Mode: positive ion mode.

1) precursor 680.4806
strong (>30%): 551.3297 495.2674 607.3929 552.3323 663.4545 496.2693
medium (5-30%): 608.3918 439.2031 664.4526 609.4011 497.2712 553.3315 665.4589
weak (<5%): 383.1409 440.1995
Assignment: Main product ions: 551.3297 C34H48O4P+, 495.2674 C30H40O4P+. Likely Tris(2,4-di-tert-butylphenyl)phosphate, CC(C)(C)c1ccc(OP(=O)(Oc2ccc(C(C)(C)C)cc2C(C)(C)C)Oc2ccc(C(C)(C)C)cc2C(C)(C)C)c(C(C)(C)C)c1 (C42H63O4P, [M+NH4]+). Likely class: Organic phosphoric acids and derivatives. Confidence 0.80. Eluted at 619 s.
Ranked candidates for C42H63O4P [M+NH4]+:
- Tris(2,4-di-tert-butylphenyl)phosphate, CC(C)(C)c1ccc(OP(=O)(Oc2ccc(C(C)(C)C)cc2C(C)(C)C)Oc2ccc(C(C)(C)C)cc2C(C)(C)C)c(C(C)(C)C)c1 (80%)
- not listed (20%)

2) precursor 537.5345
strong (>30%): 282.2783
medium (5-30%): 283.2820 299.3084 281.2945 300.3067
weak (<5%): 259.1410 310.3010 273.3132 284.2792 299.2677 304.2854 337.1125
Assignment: Likely formula C34H68N2O2 ([M+H]+, ion C34H69N2O2+). A better scan would help confirm this. Confidence 0.93. Eluted at 627 s.
Ranked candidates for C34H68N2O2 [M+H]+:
- N-[2-(hexadecanoylamino)ethyl]hexadecanamide, CCCCCCCCCCCCCCCC(=O)NCCNC(=O)CCCCCCCCCCCCCCC (45%)
- not listed (55%)

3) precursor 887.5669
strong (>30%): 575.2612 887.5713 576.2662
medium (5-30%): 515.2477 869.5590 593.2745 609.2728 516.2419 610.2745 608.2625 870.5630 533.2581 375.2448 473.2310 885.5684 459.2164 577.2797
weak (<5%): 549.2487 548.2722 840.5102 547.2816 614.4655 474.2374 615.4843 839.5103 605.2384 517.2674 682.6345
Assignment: Best ion formula, uncertain: C55H75N4O6+. This spectrum alone may not be enough to confirm it. Confidence 0.61. Eluted at 640 s.

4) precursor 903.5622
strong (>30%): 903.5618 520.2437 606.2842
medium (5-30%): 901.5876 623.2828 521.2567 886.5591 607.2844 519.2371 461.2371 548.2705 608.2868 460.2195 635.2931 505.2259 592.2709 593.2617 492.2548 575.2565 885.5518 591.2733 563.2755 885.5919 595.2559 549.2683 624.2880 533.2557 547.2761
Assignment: Best ion formula, uncertain: C55H75N4O7+. This spectrum alone may not be enough to confirm it. Confidence 0.70. Eluted at 644 s.

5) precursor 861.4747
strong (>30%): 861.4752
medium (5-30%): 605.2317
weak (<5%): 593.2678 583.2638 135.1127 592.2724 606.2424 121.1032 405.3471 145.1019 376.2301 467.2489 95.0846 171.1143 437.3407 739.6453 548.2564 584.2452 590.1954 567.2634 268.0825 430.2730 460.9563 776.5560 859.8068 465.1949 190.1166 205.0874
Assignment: Small ions: 145.1019 C11H13+, 95.0846 C7H11+. Eluted at 645 s.

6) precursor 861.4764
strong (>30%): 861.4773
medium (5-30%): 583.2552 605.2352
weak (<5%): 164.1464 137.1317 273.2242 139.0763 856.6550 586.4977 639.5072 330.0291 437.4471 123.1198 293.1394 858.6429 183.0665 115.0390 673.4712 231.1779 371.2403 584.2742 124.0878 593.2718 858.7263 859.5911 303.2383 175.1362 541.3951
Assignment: Small ions: 137.1317 C10H17+, 115.0390 C5H7O3+. Eluted at 646 s.

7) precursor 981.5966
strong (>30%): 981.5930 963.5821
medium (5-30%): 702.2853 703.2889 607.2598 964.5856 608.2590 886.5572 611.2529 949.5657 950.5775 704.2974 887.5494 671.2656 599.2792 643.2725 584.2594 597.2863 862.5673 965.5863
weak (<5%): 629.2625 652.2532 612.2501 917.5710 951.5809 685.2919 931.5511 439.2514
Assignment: Neutral losses: H2O to 963.5821, CH4O to 949.5657. Eluted at 647 s.

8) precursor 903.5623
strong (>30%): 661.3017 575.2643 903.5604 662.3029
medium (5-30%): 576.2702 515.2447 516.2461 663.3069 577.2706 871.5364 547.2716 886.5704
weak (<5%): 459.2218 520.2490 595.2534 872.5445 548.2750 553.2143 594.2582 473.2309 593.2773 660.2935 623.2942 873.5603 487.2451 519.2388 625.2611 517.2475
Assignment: Best ion formula, uncertain: C55H75N4O7+. This spectrum alone may not be enough to confirm it. Confidence 0.62. Eluted at 648 s.

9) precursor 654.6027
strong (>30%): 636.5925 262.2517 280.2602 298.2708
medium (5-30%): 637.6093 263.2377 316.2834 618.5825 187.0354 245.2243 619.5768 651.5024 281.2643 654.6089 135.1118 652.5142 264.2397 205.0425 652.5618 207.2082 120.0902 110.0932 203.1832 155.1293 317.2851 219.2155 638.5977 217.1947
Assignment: Likely formula C40H79NO5 ([M+H]+, ion C40H80NO5+). A better scan would help confirm this. Confidence 0.75. Eluted at 648 s.

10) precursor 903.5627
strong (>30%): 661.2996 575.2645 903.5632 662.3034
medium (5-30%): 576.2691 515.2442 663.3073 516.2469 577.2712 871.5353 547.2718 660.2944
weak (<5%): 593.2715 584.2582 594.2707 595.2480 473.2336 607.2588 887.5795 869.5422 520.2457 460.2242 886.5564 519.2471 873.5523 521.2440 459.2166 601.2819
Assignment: Best ion formula, uncertain: C55H75N4O7+. This spectrum alone may not be enough to confirm it. Confidence 0.66. Eluted at 649 s.

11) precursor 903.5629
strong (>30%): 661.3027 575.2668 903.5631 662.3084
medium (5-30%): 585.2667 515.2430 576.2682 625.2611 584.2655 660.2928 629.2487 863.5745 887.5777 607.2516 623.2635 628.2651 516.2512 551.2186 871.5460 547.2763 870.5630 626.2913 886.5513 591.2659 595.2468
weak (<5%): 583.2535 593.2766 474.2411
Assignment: Best ion formula, uncertain: C55H75N4O7+. This spectrum alone may not be enough to confirm it. Confidence 0.70. Eluted at 651 s.

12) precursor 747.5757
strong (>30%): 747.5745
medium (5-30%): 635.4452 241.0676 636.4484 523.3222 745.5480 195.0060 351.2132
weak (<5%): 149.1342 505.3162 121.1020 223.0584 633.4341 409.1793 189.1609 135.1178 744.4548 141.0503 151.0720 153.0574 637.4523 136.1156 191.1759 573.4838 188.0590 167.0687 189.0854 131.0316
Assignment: Best ion formula, uncertain: C43H80NaO8+. Another ion of the same compound would help confirm this. Confidence 0.70. Eluted at 663 s.

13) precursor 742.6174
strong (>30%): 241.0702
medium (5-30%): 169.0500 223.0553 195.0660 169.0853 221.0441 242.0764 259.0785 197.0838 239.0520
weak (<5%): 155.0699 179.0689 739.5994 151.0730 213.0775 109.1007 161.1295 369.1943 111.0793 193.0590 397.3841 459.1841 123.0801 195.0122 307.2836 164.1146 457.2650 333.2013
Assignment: Best ion formula, uncertain: C43H84NO8+. Confidence 0.64. Eluted at 663 s.

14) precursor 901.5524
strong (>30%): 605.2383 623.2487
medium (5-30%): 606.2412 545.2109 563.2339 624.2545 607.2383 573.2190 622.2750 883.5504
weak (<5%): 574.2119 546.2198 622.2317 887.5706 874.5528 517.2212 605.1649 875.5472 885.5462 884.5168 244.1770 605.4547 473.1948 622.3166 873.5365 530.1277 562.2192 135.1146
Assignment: [M+H]+ of C55H72N4O7; a weak lead is C=Cc1c(C)c2cc3nc(c4c5[nH]c(cc6nc(cc1[nH]2)C(C=O)=C6CC)c(C)c5C(=O)C4(O)C(=O)OC)C(CCC(=O)OCC=C(C)CCCC(C)CCCC(C)CCCC(C)C)C3C or something close to it. Likely class: Tetrapyrroles and derivatives. Confidence 0.50. Eluted at 666 s.
Ranked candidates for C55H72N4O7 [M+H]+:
- C=Cc1c(C)c2cc3nc(c4c5[nH]c(cc6nc(cc1[nH]2)C(C=O)=C6CC)c(C)c5C(=O)C4(O)C(=O)OC)C(CCC(=O)OCC=C(C)CCCC(C)CCCC(C)CCCC(C)C)C3C (50%)
- not listed (50%)

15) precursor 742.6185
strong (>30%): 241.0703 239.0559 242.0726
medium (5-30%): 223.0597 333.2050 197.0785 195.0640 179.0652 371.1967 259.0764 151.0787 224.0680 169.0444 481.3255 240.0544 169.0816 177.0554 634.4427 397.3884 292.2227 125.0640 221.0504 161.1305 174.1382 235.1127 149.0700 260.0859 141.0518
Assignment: Best ion formula, uncertain: C43H84NO8+. Confidence 0.82. Eluted at 668 s.

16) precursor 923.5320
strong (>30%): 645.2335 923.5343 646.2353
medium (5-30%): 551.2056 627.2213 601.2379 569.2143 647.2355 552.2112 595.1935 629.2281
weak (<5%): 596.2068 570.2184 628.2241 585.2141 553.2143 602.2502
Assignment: Best ion formula, uncertain: C55H72N4NaO7+. Another ion of the same compound would help confirm this. Eluted at 669 s.

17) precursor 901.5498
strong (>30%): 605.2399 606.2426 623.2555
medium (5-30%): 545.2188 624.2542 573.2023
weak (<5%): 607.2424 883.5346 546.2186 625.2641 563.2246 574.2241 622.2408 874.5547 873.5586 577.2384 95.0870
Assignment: [M+H]+ of C55H72N4O7; a weak lead is C=Cc1c(C)c2cc3nc(c4c5[nH]c(cc6nc(cc1[nH]2)C(C=O)=C6CC)c(C)c5C(=O)C4(O)C(=O)OC)C(CCC(=O)OCC=C(C)CCCC(C)CCCC(C)CCCC(C)C)C3C or something close to it. Likely class: Tetrapyrroles and derivatives. Confidence 0.51. Eluted at 669 s.
Ranked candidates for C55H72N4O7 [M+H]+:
- C=Cc1c(C)c2cc3nc(c4c5[nH]c(cc6nc(cc1[nH]2)C(C=O)=C6CC)c(C)c5C(=O)C4(O)C(=O)OC)C(CCC(=O)OCC=C(C)CCCC(C)CCCC(C)CCCC(C)C)C3C (51%)
- not listed (49%)

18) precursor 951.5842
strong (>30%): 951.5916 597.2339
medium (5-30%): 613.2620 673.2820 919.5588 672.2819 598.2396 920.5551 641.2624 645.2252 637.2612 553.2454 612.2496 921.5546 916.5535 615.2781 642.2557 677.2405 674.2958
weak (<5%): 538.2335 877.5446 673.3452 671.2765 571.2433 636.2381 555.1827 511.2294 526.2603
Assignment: Neutral losses: CH4O to 919.5588. Eluted at 679 s.

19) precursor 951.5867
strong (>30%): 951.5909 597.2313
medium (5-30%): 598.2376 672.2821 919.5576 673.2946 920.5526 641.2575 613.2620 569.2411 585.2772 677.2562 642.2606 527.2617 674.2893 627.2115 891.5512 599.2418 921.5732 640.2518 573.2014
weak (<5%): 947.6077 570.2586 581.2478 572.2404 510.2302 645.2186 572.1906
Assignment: Neutral losses: CH2O to 921.5732, CH4O to 919.5576. Eluted at 680 s.

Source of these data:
Organism: Acer (maple)
Instrument: maXis
Sample metadata: material: maple leaves; extract: DCM:MeOH 2:1; method: maXis Q-TOF, C18, positive ESI
Dataset: 3DAtta texana fungus garden
Keywords: Atta texana, Fungus-growing Atta texana
